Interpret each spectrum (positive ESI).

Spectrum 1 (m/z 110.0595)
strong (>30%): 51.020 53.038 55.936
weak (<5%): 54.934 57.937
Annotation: The ion is C6H8NO+. Some main peaks are unassigned, so the spectrum may be mixed. Elutes at 25 s.

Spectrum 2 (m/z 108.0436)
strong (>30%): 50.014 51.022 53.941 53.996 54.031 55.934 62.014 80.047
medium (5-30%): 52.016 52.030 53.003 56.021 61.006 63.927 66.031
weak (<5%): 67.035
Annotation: Ion formula probably C6H6NO+. Elutes at 26 s.

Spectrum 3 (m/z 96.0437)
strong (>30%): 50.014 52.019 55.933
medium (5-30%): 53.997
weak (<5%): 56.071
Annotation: Ion C5H6NO+, likely [M+H]+ of C5H5NO; structure open. Elutes at 26 s.
Fragment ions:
- m/z 52.019 C3H2N+ (loss of C2H4O)
- m/z 53.997 C2NO+ (loss of C3H6)
Structure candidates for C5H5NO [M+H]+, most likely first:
- 2-Pyridone, O=c1cccc[nH]1 44%
- pyran-4-imine, N=c1ccocc1 17%
- 3-hydroxypyridine, Oc1cccnc1 7%
- 4-Pyridinol, O=c1cc[nH]cc1 7%
- not listed 25%

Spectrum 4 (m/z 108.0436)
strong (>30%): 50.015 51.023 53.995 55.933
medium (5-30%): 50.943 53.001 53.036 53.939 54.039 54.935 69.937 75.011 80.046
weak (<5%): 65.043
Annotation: The ion is C6H6NO+. A better scan would help confirm this. Some main peaks are unassigned, so the spectrum may be mixed. Elutes at 27 s.

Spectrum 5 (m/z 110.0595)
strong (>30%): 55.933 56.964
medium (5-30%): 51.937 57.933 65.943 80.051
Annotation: Ion formula probably C6H8NO+. Some main peaks are unassigned, so the spectrum may be mixed. Elutes at 28 s.

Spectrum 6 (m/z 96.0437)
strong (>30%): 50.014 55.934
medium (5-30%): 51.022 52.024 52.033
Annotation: Ion formula probably C5H6NO+. Elutes at 28 s.
Fragment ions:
- m/z 51.022 C4H3+ (loss of CH3NO)

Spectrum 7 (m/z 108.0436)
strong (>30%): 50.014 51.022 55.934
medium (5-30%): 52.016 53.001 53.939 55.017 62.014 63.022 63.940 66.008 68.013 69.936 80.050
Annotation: Ion C6H6NO+, likely [M+H]+ of C6H5NO; structure open. Elutes at 28 s.
Fragment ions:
- m/z 51.022 C4H3+ (loss of C2H3NO)
- m/z 52.016 C3H2N+ (loss of C3H4O)
- m/z 53.001 C3HO+ (loss of C3H5N)
- m/z 55.017 C3H3O+ (loss of C3H3N)
- m/z 63.022 C5H3+ (loss of CH3NO)
- m/z 68.013 C3H2NO+ (loss of C3H4)
- m/z 80.050 C5H6N+ (loss of CO)

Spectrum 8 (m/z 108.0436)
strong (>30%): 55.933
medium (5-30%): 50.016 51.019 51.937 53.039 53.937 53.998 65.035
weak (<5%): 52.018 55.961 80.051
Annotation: The ion is C6H6NO+. A better scan would help confirm this. Some main peaks are unassigned, so the spectrum may be mixed. Elutes at 29 s.

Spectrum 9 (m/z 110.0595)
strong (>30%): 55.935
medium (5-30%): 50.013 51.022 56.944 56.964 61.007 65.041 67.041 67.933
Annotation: Ion C6H8NO+, likely [M+H]+ of C6H7NO; structure open. Some main peaks are unassigned, so the spectrum may be mixed. Elutes at 29 s.

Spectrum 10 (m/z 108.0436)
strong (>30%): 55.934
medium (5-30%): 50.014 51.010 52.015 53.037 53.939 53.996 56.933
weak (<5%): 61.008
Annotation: The ion is C6H6NO+. A better scan would help confirm this. Some main peaks are unassigned, so the spectrum may be mixed. Elutes at 30 s.

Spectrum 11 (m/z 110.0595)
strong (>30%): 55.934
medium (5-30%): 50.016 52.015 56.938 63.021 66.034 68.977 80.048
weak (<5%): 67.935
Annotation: Ion C6H8NO+, likely [M+H]+ of C6H7NO; structure open. Some main peaks are unassigned, so the spectrum may be mixed. Elutes at 30 s.

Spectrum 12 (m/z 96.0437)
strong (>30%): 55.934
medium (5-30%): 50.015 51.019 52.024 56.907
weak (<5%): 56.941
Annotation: Ion formula probably C5H6NO+. A better scan would help confirm this. Some main peaks are unassigned, so the spectrum may be mixed. Elutes at 31 s.

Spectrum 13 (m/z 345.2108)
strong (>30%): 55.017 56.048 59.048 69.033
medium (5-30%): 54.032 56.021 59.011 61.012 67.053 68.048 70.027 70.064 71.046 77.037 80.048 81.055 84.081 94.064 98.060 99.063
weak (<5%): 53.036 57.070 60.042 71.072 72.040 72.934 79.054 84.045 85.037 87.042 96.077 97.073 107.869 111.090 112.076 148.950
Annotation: Fragments with one fitting formula: 84.081 C5H10N+, 70.064 C4H8N+, 59.048 C3H7O+, 59.011 C2H3O2+, 56.048 C3H6N+, 55.017 C3H3O+. Commonly read as 70.064 (proline immonium), though other structures fit. Formula: undetermined. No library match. Elutes at 34 s.

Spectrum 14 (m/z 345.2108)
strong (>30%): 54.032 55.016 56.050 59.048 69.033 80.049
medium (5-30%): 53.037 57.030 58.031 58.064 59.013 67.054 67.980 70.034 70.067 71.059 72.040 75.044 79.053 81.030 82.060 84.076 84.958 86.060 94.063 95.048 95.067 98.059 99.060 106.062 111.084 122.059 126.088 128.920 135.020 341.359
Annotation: Fragments with one fitting formula: 86.060 C4H8NO+, 75.044 C3H7O2+, 71.059 C3H7N2+, 59.048 C3H7O+, 59.013 C2H3O2+, 58.064 C3H8N+, 56.050 C3H6N+, 55.016 C3H3O+. Formula: undetermined. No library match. Elutes at 35 s.

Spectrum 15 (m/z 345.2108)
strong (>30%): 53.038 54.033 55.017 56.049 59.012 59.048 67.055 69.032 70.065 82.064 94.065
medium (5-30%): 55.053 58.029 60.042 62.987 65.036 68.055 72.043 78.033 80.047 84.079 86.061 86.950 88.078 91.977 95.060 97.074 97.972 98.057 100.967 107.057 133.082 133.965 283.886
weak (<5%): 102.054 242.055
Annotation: Fragments with one fitting formula: 94.065 C6H8N+, 86.061 C4H8NO+, 84.079 C5H10N+, 72.043 C3H6NO+, 70.065 C4H8N+, 67.055 C5H7+, 59.048 C3H7O+, 59.012 C2H3O2+, 58.029 C2H4NO+, 56.049 C3H6N+, 55.053 C4H7+, 55.017 C3H3O+, 54.033 C3H4N+. Commonly read as 70.065 (proline immonium), though other structures fit. Formula: undetermined. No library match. Elutes at 36 s.

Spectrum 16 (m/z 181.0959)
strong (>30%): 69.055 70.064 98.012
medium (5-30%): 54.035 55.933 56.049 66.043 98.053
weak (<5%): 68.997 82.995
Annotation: Ion formula probably C9H13N2O2+. Elutes at 38 s.
Fragment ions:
- m/z 54.035 C3H4N+
- m/z 56.049 C3H6N+
- m/z 68.997 C3HO2+
- m/z 70.064 C4H8N+

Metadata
Species: Antarctic bacteria
Mass spectrometer: Agilent QTOF
Study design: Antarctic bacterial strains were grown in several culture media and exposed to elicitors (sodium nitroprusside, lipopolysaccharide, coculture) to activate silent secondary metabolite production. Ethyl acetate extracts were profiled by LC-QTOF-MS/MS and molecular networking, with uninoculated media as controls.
Run details: medium: IMA
Data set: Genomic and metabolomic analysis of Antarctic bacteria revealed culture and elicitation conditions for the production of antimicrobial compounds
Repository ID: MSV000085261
